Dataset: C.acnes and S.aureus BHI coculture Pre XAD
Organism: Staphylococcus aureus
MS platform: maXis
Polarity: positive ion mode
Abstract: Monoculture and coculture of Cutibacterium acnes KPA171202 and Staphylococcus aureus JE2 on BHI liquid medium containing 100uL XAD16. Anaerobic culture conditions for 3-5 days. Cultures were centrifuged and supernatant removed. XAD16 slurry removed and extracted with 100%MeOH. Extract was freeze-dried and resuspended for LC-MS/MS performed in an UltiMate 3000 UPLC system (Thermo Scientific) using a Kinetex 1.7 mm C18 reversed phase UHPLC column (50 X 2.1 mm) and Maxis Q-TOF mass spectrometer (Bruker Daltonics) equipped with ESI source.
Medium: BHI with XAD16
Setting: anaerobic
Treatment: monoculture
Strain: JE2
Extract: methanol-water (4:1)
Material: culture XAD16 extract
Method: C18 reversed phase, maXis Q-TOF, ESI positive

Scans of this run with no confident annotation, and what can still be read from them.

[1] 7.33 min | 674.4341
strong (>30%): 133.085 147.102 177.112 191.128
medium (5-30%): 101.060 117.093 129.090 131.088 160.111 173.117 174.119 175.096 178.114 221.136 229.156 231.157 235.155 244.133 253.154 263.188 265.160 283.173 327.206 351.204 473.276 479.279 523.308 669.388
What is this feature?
By mass alone: 160.111 C11H14N+, 147.102 C7H15O3+, 101.060 C5H9O2+.

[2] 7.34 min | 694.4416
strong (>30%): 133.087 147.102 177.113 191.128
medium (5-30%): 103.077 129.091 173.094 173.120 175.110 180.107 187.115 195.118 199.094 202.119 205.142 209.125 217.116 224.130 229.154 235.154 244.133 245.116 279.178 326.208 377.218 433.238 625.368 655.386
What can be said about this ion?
By mass alone: 133.087 C6H13O3+, 129.091 C7H13O2+.

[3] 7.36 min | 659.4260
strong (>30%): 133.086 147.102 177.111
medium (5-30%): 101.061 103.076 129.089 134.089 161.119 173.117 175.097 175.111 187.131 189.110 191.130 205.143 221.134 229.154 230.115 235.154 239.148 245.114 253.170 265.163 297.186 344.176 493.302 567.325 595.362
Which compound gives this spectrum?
By mass alone: 147.102 C7H15O3+, 103.076 C5H11O2+.

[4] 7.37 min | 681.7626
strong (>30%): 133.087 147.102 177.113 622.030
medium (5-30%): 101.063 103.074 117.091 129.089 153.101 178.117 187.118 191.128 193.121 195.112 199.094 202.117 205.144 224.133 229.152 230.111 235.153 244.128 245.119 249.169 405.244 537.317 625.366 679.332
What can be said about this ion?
By mass alone: 147.102 C7H15O3+, 133.087 C6H13O3+, 117.091 C6H13O2+.

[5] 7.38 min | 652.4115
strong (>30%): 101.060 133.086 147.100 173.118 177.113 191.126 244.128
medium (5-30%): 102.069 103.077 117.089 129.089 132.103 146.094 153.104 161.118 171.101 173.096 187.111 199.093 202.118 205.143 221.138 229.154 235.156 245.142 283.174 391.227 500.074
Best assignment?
Fragments: 177.113 C8H17O4+, 173.118 C9H17O3+, 133.086 C6H13O3+, 101.060 C5H9O2+. Best ion formula, uncertain: C28H62NO15+.

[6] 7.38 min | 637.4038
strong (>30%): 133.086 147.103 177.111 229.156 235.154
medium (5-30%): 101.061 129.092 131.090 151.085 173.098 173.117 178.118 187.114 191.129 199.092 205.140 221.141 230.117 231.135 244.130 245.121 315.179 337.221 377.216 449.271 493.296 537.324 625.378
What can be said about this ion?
By mass alone: 133.086 C6H13O3+, 129.092 C7H13O2+, 101.061 C5H9O2+.

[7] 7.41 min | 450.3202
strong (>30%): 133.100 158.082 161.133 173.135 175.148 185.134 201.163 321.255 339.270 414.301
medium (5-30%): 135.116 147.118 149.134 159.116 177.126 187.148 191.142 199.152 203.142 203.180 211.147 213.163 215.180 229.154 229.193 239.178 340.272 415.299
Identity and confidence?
[M+H]+ of C26H43NO5; best candidate, uncertain: Glycoursodeoxycholic acid, CC(CCC(=O)NCC(=O)O)C1CCC2C3C(O)CC4CC(O)CCC4(C)C3CCC12C. Likely class: Steroids and steroid derivatives. (p = 0.63).
Possible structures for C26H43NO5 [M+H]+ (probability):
Glycoursodeoxycholic acid, CC(CCC(=O)NCC(=O)O)C1CCC2C3C(O)CC4CC(O)CCC4(C)C3CCC12C: 63%
glycodeoxycholic acid, CC(CCC(=O)NCC(=O)O)C1CCC2C3CCC4CC(O)CCC4(C)C3CC(O)C12C: 3%
something else: 34%

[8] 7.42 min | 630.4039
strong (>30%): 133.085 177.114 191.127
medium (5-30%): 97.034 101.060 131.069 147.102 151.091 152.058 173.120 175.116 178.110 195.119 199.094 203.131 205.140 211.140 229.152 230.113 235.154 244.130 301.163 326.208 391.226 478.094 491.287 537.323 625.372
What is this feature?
By mass alone: 147.102 C7H15O3+, 101.060 C5H9O2+.

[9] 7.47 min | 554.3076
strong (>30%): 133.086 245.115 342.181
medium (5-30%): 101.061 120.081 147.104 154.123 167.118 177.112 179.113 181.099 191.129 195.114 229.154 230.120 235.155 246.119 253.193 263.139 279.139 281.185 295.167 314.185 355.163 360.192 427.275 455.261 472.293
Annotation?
By mass alone: 133.086 C6H13O3+, 120.081 C8H10N+.

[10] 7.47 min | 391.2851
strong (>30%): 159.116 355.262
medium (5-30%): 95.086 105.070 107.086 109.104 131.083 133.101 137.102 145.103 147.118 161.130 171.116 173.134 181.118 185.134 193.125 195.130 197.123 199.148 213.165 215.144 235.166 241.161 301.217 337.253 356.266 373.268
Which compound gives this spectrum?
Likely formula C24H38O4 ([M+H]+, ion C24H39O4+). (p = 0.77).
Possible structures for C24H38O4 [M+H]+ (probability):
3beta,6beta-Dihydroxychol-4-en-24-oic Acid, CC(CCC(=O)O)C1CCC2C3CC(O)C4=CC(O)CCC4(C)C3CCC12C: 6%
3beta,7beta-Dihydroxychol-5-en-24-oic Acid, CC(CCC(=O)O)C1CCC2C3C(O)C=C4CC(O)CCC4(C)C3CCC12C: 6%
something else: 88%

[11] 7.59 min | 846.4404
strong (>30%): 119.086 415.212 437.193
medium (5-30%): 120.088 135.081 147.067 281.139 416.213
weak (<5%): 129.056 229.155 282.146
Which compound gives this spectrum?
By mass alone: 135.081 C9H11O+, 119.086 C9H11+.

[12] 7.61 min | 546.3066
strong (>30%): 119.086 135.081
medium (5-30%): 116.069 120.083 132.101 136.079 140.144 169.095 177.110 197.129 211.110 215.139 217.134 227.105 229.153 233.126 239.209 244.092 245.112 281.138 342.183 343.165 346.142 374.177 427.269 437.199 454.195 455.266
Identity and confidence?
Best ion formula, uncertain: C30H44NO8+. A better scan would help confirm this. (p = 0.79)

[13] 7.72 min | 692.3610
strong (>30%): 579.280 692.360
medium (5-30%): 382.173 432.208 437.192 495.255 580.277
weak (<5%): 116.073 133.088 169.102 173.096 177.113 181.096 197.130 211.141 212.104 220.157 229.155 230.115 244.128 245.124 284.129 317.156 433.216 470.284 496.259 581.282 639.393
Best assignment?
Likely formula C35H51N5O8 ([M+Na]+, ion C35H51N5NaO8+). Another ion of the same compound would help confirm this. (p = 0.90)

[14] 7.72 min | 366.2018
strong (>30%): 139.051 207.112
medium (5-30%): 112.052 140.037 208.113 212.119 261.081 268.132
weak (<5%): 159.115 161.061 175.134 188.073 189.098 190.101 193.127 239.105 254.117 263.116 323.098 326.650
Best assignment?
Likely formula C18H27N3O5 ([M+H]+, ion C18H28N3O5+). A better scan would help confirm this. (p = 0.90)

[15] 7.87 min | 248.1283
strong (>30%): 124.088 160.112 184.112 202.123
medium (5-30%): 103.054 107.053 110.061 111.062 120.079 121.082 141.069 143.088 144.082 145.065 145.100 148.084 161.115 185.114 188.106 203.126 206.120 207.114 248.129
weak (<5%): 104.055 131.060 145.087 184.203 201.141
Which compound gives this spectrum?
Tentative formulas, best first: C14H18NO3+ (score 0.94, explains 43%). If right, neutral C14H17NO3, [M+H]+. Assuming C14H18NO3+: fragment formulas: 202.123 C13H16NO+, 160.112 C11H14N+. Mass differences fit CH2O2 to 202.123, CH2O2 + H2O to 184.112.

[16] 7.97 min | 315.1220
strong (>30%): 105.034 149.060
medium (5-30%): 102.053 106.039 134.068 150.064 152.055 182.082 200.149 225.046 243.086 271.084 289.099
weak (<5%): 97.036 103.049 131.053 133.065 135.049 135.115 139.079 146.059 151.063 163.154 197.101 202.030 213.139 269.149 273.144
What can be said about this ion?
Likely Diethylene glycol dibenzoate, O=C(OCCOCCOC(=O)c1ccccc1)c1ccccc1 (C18H18O5, [M+H]+). A better scan would help confirm this. (p = 0.72).
Possible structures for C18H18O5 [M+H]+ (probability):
Diethylene glycol dibenzoate, O=C(OCCOCCOC(=O)c1ccccc1)c1ccccc1: 72%
2-[2-(2-benzoyloxyethoxy)ethyl]benzoic acid, O=C(OCCOCCc1ccccc1C(=O)O)c1ccccc1: 6%
something else: 22%

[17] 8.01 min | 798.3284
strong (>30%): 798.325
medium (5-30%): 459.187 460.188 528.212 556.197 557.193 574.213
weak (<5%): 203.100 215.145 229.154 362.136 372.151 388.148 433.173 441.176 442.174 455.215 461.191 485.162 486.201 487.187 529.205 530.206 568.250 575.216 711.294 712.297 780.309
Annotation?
Likely formula C35H49N7O13 ([M+Na]+, ion C35H49N7NaO13+). Another ion of the same compound would help confirm this. (p = 0.74)

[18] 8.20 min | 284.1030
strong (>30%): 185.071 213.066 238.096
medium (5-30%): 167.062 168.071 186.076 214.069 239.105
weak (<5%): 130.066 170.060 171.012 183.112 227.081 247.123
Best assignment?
Likely formula C15H13N3O3 ([M+H]+, ion C15H14N3O3+). A better scan would help confirm this. (p = 0.91).
Possible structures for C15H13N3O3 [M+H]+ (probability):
2-(9H-pyrido[3,4-b]indole-3-carbonylamino)propanoic acid, CC(NC(=O)c1cc2c(cn1)[nH]c1ccccc12)C(=O)O: 26%
CC(NC(=O)c1nccc2c1[nH]c1ccccc12)C(=O)O (in silico): 13%
something else: 61%

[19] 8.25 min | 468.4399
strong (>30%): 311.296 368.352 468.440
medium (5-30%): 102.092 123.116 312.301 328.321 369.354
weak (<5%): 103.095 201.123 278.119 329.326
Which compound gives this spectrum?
Tentatively CCCCCCCCCCCCCCCCCC(=O)OCCN1C(C)(C)CC(O)CC1(C)C or a related isomer (C29H57NO3, [M+H]+). Likely class: Fatty Acyls. (p = 0.61).
Possible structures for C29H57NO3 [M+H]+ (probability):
CCCCCCCCCCCCCCCCCC(=O)OCCN1C(C)(C)CC(O)CC1(C)C: 61%
something else: 39%
